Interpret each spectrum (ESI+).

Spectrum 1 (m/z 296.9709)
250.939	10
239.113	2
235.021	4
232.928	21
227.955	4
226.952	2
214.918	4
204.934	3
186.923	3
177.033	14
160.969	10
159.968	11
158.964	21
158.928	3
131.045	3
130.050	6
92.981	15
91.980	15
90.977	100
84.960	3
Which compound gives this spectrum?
Reads as inorganic or metal-containing ion. Confidence 0.80. Retention time: 13 s.

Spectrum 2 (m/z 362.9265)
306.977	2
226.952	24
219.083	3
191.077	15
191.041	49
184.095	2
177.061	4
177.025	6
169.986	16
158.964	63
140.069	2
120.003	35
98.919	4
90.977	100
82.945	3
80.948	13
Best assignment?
Reads as inorganic or metal-containing ion. Confidence 0.80. Retention time: 14 s.

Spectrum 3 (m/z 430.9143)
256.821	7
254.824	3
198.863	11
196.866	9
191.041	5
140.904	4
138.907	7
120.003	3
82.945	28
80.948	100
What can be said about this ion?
Reads as inorganic or metal-containing ion. Confidence 0.80. Retention time: 14 s.

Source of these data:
Species: Homo sapiens
Instrument: Q Exactive
Run details: material: serum
Title: U19 T1000 Serum Untargeted Metabolomics
MassIVE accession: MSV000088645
